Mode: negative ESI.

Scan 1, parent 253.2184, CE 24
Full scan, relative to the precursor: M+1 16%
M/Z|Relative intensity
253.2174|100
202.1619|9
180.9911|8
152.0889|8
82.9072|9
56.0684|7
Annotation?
Ion formula probably C16H29O2-. A better scan would help confirm this. Retention 9.2 min.

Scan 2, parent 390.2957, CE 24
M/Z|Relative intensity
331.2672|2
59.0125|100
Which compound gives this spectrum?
Ion formula probably C21H41O6-. The selected precursor is its M+1 isotope peak. Retention 9.2 min.

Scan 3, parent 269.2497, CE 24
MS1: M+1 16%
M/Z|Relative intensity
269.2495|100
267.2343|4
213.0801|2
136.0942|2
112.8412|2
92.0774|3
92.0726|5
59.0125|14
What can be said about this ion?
Ion C17H33O2-, likely [M-H]- of C17H34O2; structure open. Retention 9.5 min.

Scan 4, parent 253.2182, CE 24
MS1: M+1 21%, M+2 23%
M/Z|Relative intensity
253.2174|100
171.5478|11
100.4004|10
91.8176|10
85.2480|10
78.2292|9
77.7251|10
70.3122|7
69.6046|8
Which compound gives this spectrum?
Ion formula probably C16H29O2-. A better scan would help confirm this. Retention 9.5 min.

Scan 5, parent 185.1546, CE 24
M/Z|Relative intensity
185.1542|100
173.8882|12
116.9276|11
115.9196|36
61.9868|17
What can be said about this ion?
Ion formula probably C11H21O2-. A better scan would help confirm this. The spectrum may be mixed. Retention 9.2 min.

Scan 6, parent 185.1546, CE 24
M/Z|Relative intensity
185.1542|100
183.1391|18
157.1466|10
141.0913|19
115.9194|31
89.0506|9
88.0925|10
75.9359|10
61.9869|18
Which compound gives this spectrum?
Composition C11H21O2-; not identified further. The spectrum may be mixed. Retention 9.6 min.

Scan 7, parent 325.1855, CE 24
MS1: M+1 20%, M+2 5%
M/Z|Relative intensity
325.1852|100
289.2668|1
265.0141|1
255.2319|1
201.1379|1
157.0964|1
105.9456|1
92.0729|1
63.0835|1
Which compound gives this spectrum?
Composition C18H29O3S-; not identified further. A better scan would help confirm this. Retention 9.4 min.

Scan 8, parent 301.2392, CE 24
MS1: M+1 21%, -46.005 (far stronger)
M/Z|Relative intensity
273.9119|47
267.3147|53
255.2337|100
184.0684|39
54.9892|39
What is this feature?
Ion formula probably C17H33O4-. Some main peaks are unassigned, so the spectrum may be mixed. Retention 9.1 min.

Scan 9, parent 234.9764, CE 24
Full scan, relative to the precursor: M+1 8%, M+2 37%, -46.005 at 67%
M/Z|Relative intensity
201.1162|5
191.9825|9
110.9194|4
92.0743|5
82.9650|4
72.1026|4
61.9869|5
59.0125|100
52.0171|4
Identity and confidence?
Candidate ion formulas, none certain: C6H4ClN2O6- (score 0.35, explains 36%); C4H9ClO7P- (score 0.13, explains 36%). Retention 9.4 min.

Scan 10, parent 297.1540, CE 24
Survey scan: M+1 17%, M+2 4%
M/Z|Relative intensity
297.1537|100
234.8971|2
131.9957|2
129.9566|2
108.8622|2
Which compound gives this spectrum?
Composition C16H25O3S-; not identified further. A better scan would help confirm this. Retention 9.1 min.

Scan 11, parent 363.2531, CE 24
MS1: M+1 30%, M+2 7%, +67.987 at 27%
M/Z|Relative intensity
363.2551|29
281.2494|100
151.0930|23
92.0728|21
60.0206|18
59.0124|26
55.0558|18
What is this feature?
Ion formula probably C22H35O4-. Retention 9.3 min.
Fragment ions: m/z 55.0558 C4H7-; m/z 59.0124 C2H3O2-; m/z 281.2494 C18H33O2- (C4H2O2 lost); m/z 363.2551 C22H35O4- precursor

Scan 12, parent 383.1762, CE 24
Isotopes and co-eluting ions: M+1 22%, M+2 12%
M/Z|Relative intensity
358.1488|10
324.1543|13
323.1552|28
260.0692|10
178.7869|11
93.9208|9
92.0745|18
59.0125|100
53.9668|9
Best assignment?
Precursor loses C2H4O2 to 323.1552. Retention 9.1 min.

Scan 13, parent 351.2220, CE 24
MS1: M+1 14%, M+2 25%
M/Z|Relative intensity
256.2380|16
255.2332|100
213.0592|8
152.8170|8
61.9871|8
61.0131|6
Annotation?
Candidate ion formulas, none certain: C18H31N4OS- (score 0.41, explains 66%); C17H35O5S- (score 0.11, explains 50%). Retention 9.1 min.

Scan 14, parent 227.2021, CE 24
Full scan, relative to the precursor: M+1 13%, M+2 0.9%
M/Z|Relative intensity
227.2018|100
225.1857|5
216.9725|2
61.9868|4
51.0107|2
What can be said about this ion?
Composition C14H27O2-; not identified further. Retention 9.3 min.

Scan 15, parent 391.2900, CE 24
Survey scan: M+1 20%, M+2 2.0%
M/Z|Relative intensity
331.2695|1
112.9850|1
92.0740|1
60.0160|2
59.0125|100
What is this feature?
Ion formula probably C21H41O6-. The selected precursor is its M+2 isotope peak. Retention 9.2 min.

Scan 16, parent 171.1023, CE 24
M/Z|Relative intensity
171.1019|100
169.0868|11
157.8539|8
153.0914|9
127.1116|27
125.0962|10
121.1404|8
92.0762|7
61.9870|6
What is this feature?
Ion formula probably C9H15O3-. A better scan would help confirm this. The spectrum may be mixed. Retention 9.2 min.

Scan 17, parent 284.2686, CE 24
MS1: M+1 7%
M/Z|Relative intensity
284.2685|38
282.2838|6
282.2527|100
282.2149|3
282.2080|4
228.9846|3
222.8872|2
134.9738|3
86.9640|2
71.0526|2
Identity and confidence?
Ion formula probably C18H35O2-. The selected precursor is its M+1 isotope peak. Retention 9.3 min.

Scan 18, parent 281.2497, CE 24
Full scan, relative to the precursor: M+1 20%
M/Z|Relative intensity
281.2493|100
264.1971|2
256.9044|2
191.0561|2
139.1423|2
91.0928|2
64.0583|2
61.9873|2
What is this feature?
Ion formula probably C18H33O2-. A better scan would help confirm this. Retention 9.6 min.

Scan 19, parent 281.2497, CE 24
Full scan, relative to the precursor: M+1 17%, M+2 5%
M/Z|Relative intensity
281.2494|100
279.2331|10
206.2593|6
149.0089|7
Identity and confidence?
Ion formula probably C18H33O2-. May be an in-source fragment. Retention 9.2 min.

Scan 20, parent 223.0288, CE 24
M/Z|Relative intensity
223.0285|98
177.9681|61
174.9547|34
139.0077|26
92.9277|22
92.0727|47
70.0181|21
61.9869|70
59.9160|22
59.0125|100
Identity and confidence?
Reads as inorganic or metal-containing ion. Retention 9.2 min.

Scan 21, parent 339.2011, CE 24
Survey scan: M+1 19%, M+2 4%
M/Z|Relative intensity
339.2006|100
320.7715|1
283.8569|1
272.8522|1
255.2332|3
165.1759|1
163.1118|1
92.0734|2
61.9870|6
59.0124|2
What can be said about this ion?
Ion formula probably C19H31O3S-. A better scan would help confirm this. Retention 9.2 min.

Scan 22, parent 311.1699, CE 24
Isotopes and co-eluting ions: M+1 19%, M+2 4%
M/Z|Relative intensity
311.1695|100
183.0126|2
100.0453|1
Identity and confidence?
Ion formula probably C17H27O3S-. A better scan would help confirm this. Retention 9.6 min.
Fragment ions: m/z 183.0126 C8H7O3S- (C9H20 lost); m/z 311.1695 C17H27O3S- precursor

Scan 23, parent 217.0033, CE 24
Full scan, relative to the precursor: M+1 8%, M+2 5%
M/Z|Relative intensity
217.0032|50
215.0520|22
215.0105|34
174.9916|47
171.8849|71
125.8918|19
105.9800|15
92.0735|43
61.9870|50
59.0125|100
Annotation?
Precursor loses C2H2O to 174.9916. Retention 9.1 min.

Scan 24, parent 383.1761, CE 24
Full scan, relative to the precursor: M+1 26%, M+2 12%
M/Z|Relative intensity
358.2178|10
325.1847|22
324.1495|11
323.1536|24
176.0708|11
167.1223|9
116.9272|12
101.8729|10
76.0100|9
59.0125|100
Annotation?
Precursor loses C2H4O2 to 323.1536. Retention 9.5 min.

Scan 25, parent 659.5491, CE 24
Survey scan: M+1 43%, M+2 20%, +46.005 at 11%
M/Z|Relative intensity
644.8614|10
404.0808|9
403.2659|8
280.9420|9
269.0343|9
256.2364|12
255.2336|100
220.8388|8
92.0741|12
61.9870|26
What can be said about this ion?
Candidate ion formulas, none certain: C37H76N2O5P- (score 0.15, explains 44%). Retention 9.1 min.

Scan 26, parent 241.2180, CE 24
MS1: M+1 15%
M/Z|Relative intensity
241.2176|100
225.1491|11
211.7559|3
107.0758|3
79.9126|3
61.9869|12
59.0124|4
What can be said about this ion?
Ion formula probably C15H29O2-. A better scan would help confirm this. Retention 9.6 min.

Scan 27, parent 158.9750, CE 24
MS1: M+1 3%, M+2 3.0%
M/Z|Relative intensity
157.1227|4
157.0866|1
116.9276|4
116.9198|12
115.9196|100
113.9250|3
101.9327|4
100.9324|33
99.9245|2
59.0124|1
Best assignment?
Reads as inorganic or metal-containing ion. Retention 9.2 min.

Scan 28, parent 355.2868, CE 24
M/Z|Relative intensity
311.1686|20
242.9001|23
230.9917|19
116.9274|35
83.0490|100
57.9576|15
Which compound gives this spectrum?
Composition C21H39O4-; not identified further. A better scan would help confirm this. The spectrum may be mixed. Retention 9.3 min.

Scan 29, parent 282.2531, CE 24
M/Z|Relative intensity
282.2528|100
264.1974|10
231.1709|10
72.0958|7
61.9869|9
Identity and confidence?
Ion formula probably C18H33O2-. The selected precursor is its M+1 isotope peak. The spectrum may be mixed. Retention 9.3 min.

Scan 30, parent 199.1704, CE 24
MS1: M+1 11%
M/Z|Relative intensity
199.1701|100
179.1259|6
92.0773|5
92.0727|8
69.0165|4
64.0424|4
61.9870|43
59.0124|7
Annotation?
Ion formula probably C12H23O2-. A better scan would help confirm this. Retention 9.4 min.

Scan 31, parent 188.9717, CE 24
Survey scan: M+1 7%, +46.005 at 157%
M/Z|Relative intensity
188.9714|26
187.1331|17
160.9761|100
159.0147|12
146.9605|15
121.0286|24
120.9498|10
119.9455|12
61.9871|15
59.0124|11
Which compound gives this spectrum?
Precursor loses CO to 160.9761, C2H2O to 146.9605. Retention 9.3 min.

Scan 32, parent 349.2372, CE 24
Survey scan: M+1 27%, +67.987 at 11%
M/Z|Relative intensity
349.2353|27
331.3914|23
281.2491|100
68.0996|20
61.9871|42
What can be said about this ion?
Ion formula probably C19H34NaO4-. This ion alone may not settle the call. Retention 9.3 min.

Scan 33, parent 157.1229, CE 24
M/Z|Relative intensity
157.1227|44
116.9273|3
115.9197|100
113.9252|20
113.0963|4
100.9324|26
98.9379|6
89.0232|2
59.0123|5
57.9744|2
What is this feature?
Ion formula probably C9H17O2-. Some main peaks are unassigned, so the spectrum may be mixed. The spectrum may be mixed. Retention 9.2 min.

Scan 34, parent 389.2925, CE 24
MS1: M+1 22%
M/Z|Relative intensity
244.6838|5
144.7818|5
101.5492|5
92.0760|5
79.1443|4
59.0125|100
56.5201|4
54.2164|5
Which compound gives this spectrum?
Ion formula probably C21H41O6-. A better scan would help confirm this. Retention 9.2 min.
Fragment ions: m/z 59.0125 C2H3O2-

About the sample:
Sample origin: Homo sapiens
Acquired on: Thermo Q Exactive Orbitrap
Material: cultured cells
Strain: mobilized peripheral blood CD34+ cells
Sample metadata: group: mPB-CD34+; chromatography: Reversed phase; ACQUITY UPLC HSS T3 (150 x 2.1mm,1.8um)
Data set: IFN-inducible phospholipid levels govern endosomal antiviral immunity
